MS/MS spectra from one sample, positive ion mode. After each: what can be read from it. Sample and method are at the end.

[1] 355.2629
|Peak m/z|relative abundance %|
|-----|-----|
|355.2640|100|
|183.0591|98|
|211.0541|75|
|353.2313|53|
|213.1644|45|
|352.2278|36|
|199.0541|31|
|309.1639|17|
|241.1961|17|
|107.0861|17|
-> Ion C24H35O2+, likely [M+H-2H2O]+ of C24H38O4; structure open. Some main peaks are unassigned, so the spectrum may be mixed. tR 14.1 min.

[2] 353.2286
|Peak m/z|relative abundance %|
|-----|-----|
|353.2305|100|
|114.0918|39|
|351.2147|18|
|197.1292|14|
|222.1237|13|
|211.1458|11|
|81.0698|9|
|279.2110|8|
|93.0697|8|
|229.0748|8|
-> Small ions: 114.0918 C6H12NO+, 93.0697 C7H9+, 81.0698 C6H9+. Candidate ion formulas, none certain: C15H33N2O7+ 0.19. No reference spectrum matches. tR 14.5 min.

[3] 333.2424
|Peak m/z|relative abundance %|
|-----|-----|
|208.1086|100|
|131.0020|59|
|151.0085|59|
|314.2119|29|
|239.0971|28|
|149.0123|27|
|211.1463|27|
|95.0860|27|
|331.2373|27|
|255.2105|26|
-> Small ions: 95.0860 C7H11+. No confident formula. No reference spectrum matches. tR 13.8 min.

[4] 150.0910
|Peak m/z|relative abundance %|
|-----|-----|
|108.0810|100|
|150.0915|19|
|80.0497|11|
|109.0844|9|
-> Tentatively 5-acetyl-2,3-dihydro-1H-pyrrolizine, CC(=O)c1ccc2n1CCC2 (C9H11NO, [M+H]+). Estimated probability 0.51. tR 14.3 min.
Fragment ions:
80.0497 C5H6N+ (loss of C4H6O)
108.0810 C7H10N+ (loss of C2H2O)
150.0915 precursor
Candidates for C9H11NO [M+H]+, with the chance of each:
5-acetyl-2,3-dihydro-1H-pyrrolizine, CC(=O)c1ccc2n1CCC2 (51%)
not listed (49%)

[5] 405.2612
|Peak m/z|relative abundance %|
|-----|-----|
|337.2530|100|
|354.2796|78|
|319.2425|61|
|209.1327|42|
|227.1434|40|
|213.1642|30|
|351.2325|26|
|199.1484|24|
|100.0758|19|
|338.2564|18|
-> Small ions: 100.0758 C5H10NO+. No confident formula. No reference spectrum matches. tR 15.0 min.

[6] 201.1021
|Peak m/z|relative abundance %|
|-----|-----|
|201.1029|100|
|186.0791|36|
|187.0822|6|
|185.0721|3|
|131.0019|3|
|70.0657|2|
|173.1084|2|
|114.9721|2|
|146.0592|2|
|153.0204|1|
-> Ion C12H13N2O+, likely [M+H]+ of C12H12N2O; structure open. Estimated probability 0.76. tR 13.8 min.
Fragment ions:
70.0657 C4H8N+
173.1084 C11H13N2+ (loss of CO)
185.0721 C11H9N2O+ (loss of CH4)
186.0791 C11H10N2O+•
201.1029 precursor
Candidates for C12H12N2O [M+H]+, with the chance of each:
8-hydroxy-2-methyl-b-carbolinium, CN1C=CC2=C3C=CC=C(O)C3NC2=C1 (11%)
Harmalol, CC1=NCCc2c1[nH]c1cc(O)ccc21 (10%)
4-(5-ethylpyrazin-2-yl)phenol, CCc1cnc(-c2ccc(O)cc2)cn1 (5%)
not listed (74%)

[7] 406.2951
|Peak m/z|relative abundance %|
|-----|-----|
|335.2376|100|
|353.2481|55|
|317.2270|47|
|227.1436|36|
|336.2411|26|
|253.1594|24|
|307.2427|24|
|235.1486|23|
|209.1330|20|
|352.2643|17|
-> Ion C24H40NO4+, likely [M+H]+ of C24H39NO4; structure open. Class: Steroids and steroid derivatives. Estimated probability 0.84. tR 13.6 min.
Fragment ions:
209.1330 C16H17+
307.2427 C23H31+ (loss of CH9NO4)
317.2270 C24H29+ (loss of H11NO4)
335.2376 C24H31O+ (loss of H9NO3)
352.2643 C24H34NO+ (loss of 3 H2O)
353.2481 C24H33O2+ (loss of 2 H2O + NH3)
Candidates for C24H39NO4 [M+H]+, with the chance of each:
CC(CCC(N)=O)C1CCC2C3C(=O)CC4CC(O)CCC4(C)C3CC(O)C12C (in silico) (15%)
not listed (85%)

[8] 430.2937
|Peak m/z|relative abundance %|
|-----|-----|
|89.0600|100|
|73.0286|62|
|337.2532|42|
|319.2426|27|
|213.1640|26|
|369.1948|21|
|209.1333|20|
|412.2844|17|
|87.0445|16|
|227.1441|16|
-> Mass differences fit H2O to 412.2844. Candidate ion formulas, none certain: C26H40NO4+ 0.76. Assuming C26H40NO4+: fragment formulas: 412.2844 C26H38NO3+, 337.2532 C24H33O+, 319.2426 C24H31+, 227.1441 C16H19O+, 213.1640 C16H21+, 209.1333 C16H17+, 87.0445 C4H7O2+, 73.0286 C3H5O2+. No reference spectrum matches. tR 14.6 min.

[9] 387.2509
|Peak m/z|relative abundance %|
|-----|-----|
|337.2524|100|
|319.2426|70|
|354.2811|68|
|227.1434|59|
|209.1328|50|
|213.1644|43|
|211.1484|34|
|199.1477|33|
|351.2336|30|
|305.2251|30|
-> No confident formula. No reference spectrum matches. tR 15.0 min.

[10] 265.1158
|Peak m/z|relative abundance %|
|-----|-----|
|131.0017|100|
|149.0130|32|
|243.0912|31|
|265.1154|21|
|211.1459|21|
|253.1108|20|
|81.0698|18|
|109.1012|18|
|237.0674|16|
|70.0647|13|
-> Small ions: 109.1012 C8H13+, 81.0698 C6H9+, 70.0647 C4H8N+. No confident formula. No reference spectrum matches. tR 13.5 min.

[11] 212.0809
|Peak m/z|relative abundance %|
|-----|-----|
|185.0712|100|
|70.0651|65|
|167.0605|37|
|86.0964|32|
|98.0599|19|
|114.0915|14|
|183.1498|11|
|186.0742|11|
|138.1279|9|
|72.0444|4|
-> Best ion formula, uncertain: C12H10N3O+. The call may need more than this one scan. tR 15.0 min.

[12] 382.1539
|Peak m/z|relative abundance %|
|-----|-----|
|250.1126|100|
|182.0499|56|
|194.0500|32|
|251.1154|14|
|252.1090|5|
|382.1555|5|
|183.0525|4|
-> Likely CSc1nc(NCC=C(C)C)c2ncn(C3OC(CO)C(O)C3O)c2n1 (C16H23N5O4S, [M+H]+). Class: Purine nucleosides. Estimated probability 0.75. tR 14.3 min.
Fragment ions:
182.0499 C6H8N5S+
194.0500 C7H8N5S+
250.1126 C11H16N5S+ (*n1cnc2c(NCC=C(C)C)nc(SC)nc21)
252.1090 C10H14N5O3+
382.1555 precursor
Candidates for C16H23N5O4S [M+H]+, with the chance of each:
CSc1nc(NCC=C(C)C)c2ncn(C3OC(CO)C(O)C3O)c2n1 (75%)
not listed (25%)

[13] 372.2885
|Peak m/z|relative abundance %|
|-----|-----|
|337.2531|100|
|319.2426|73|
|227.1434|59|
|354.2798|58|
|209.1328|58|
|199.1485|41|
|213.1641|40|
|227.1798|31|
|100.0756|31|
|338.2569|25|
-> [M+H-2H2O]+ of C24H41NO4; a weak lead is CC(CCC(N)=O)C1CCC2C3C(O)CC4CC(O)CCC4(C)C3CC(O)C12C or something close to it. Class: Steroids and steroid derivatives. Estimated probability 0.52. tR 14.9 min.
Fragment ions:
100.0756 C5H10NO+
199.1485 C15H19+
213.1641 C16H21+
227.1434 C16H19O+
227.1798 C17H23+
319.2426 C24H31+ (loss of 2 H2O + NH3)
337.2531 C24H33O+ (loss of H2O + NH3)
354.2798 C24H36NO+ (loss of H2O)
Candidates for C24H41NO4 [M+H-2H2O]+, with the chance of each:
CC(CCC(N)=O)C1CCC2C3C(O)CC4CC(O)CCC4(C)C3CC(O)C12C (38%)
not listed (62%)

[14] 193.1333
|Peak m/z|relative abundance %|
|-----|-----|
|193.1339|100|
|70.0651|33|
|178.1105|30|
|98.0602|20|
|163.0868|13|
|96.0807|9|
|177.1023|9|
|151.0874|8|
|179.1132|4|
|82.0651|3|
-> Ion C11H17N2O+, likely [M+H]+ of C11H16N2O; structure open. Estimated probability 0.87. tR 13.9 min.
Fragment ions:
70.0651 C4H8N+
82.0651 C5H8N+
96.0807 C6H10N+ (loss of C5H7NO)
98.0602 C5H8NO+ (loss of C6H9N)
151.0874 C8H11N2O+ (loss of C3H6)
163.0868 C9H11N2O+ (loss of C2H6)
177.1023 C10H13N2O+ (loss of CH4)
178.1105 C10H14N2O+•
193.1339 precursor

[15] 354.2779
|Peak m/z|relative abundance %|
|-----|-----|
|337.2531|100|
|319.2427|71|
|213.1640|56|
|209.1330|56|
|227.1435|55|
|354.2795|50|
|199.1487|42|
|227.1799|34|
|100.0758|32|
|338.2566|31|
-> Tentatively CC(CCC(N)=O)C1CCC2=C3CCC4CC(O)CCC4(C)C3CC(O)C21C (C24H39NO3, [M+H-2H2O]+). Class: Steroids and steroid derivatives. Estimated probability 0.64. tR 14.8 min.
Fragment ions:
100.0758 C5H10NO+
199.1487 C15H19+
209.1330 C16H17+
213.1640 C16H21+
227.1435 C16H19O+
227.1799 C17H23+
319.2427 C24H31+ (loss of H2O + NH3)
337.2531 C24H33O+ (loss of NH3)
354.2795 precursor
Candidates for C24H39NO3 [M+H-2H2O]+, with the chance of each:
CC(CCC(N)=O)C1CCC2=C3CCC4CC(O)CCC4(C)C3CC(O)C21C (64%)
CC(CCC(N)=O)C1CCC2C3C(=O)CC4CC(O)CCC4(C)C3CCC12C (4%)
not listed (32%)

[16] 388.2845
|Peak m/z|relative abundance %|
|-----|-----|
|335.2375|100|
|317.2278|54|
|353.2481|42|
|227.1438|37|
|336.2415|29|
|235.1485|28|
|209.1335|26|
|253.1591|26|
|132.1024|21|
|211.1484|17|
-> Best ion formula, uncertain: C24H38NO3+. Class: Steroids and steroid derivatives. Estimated probability 0.82. tR 13.6 min.
Fragment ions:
132.1024 C6H14NO2+
209.1335 C16H17+
211.1484 C16H19+
227.1438 C16H19O+
317.2278 C24H29+ (loss of H9NO3)
335.2375 C24H31O+ (loss of 2 H2O + NH3)
353.2481 C24H33O2+ (loss of H2O + NH3)
Candidates, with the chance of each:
CC(CCC(N)=O)C1CCC2C3C(=O)CC4CC(O)CCC4(C)C3CC(O)C12C as [M+H-H2O]+ (in silico) (10%)
CC(CCC(N)=O)C1CCC2C3C(=O)CC4CC(O)CCC4(C)C3C=CC12C as [M+H]+ (in silico) (4%)
not listed (86%)

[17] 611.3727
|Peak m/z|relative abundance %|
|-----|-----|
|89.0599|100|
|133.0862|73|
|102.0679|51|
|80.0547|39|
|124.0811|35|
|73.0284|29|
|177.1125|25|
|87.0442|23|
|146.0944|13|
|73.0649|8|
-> Small ions: 133.0862 C6H13O3+, 89.0599 C4H9O2+, 87.0442 C4H7O2+, 73.0649 C4H9O+, 73.0284 C3H5O2+. No confident formula. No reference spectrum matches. tR 14.4 min.

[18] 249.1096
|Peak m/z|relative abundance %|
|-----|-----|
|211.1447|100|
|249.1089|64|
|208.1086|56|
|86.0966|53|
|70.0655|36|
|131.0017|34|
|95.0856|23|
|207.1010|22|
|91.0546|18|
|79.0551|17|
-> Small ions: 95.0856 C7H11+, 91.0546 C7H7+, 86.0966 C5H12N+, 79.0551 C6H7+, 70.0655 C4H8N+. No confident formula. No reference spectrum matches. tR 13.9 min.

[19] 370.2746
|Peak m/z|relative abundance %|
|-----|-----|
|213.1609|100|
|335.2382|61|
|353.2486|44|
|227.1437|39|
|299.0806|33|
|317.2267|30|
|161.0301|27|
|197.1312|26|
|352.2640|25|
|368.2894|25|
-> Best ion formula, uncertain: C24H36NO2+. tR 13.6 min.

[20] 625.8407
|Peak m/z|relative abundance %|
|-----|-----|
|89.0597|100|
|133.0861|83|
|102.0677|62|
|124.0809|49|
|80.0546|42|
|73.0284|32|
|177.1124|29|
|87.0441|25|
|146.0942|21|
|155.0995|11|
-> Small ions: 133.0861 C6H13O3+, 89.0597 C4H9O2+, 87.0441 C4H7O2+, 73.0284 C3H5O2+. No confident formula. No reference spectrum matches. tR 14.7 min.

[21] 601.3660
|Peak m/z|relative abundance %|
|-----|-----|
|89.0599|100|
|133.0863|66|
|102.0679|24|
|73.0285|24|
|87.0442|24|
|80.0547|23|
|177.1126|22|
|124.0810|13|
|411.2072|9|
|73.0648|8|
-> Small ions: 133.0863 C6H13O3+, 89.0599 C4H9O2+, 87.0442 C4H7O2+, 73.0648 C4H9O+, 73.0285 C3H5O2+. No confident formula. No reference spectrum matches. tR 13.4 min.

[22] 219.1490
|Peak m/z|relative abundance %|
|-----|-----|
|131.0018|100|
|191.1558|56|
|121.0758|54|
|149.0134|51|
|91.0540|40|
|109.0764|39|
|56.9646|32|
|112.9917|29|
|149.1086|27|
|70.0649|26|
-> Best ion formula, uncertain: C13H19N2O+. tR 13.9 min.

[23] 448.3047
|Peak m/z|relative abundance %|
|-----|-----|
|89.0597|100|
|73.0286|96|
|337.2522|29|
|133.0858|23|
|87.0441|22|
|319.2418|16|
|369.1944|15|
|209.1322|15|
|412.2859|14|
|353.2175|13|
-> Best ion formula, uncertain: C26H42NO5+. Estimated probability 0.62. tR 14.6 min.
Fragment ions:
73.0286 C3H5O2+
87.0441 C4H7O2+
209.1322 C16H17+
319.2418 C24H31+
337.2522 C24H33O+
412.2859 C26H38NO3+ (loss of 2 H2O)

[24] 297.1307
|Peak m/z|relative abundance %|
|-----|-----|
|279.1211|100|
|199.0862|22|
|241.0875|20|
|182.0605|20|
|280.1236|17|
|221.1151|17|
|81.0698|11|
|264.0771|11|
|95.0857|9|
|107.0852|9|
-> Best ion formula, uncertain: C13H22NaO6+. Estimated probability 0.64. tR 13.8 min.
Fragment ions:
81.0698 C6H9+
95.0857 C7H11+
107.0852 C8H11+
221.1151 C11H18NaO3+ (loss of C2H4O3)
279.1211 C13H20NaO5+ (loss of H2O)

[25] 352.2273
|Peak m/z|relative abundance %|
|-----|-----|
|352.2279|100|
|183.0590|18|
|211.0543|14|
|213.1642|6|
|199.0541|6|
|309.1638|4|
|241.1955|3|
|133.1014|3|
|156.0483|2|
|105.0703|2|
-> Small ions: 133.1014 C10H13+, 105.0703 C8H9+. No confident formula. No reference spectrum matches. tR 14.0 min.

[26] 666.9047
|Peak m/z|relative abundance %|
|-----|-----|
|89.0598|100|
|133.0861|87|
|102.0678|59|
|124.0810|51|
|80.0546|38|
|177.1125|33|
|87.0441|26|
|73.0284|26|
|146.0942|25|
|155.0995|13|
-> Small ions: 133.0861 C6H13O3+, 89.0598 C4H9O2+, 87.0441 C4H7O2+, 73.0284 C3H5O2+. No confident formula. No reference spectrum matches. tR 14.7 min.

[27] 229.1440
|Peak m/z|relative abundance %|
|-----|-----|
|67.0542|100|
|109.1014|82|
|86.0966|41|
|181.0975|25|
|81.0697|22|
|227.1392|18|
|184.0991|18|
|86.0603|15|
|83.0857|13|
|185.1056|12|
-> Mass differences fit C6H10O4 to 83.0857. Small ions: 109.1014 C8H13+, 86.0966 C5H12N+, 83.0857 C6H11+, 81.0697 C6H9+, 67.0542 C5H7+. Candidate ion formulas, none certain: C13H17N4+ 0.12. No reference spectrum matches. tR 13.4 min.

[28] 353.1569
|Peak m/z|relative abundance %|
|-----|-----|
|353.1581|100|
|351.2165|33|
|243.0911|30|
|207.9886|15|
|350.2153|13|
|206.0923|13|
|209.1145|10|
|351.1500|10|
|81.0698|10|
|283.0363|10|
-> Small ions: 81.0698 C6H9+. No confident formula. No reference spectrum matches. tR 13.4 min.

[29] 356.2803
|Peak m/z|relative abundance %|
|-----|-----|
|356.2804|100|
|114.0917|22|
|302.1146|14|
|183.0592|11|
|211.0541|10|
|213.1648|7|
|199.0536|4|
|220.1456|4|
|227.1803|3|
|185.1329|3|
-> Best ion formula, uncertain: C20H38NO4+. This scan alone may not settle the call. tR 14.1 min.

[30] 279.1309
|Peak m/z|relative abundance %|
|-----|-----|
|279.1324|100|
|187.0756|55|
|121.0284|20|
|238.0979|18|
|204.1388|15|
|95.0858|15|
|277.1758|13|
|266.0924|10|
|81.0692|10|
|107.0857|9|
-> Best ion formula, uncertain: C12H20N2NaO4+. Another ion of the same compound would help confirm this. Estimated probability 0.82. tR 14.3 min.
Fragment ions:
81.0692 C6H9+
95.0858 C7H11+
107.0857 C8H11+
121.0284 C7H5O2+
187.0756 C12H11O2+ (loss of H9N2NaO2)
279.1324 precursor

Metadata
Acquired on: maXis
Preparation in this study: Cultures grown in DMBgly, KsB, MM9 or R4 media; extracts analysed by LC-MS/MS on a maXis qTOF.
Medium: KsB
Run type: medium control
Dataset: Dataset Creation from GNPS Molcular Networking - Pseudomonas, streptomycetes, and Nocardia spp.
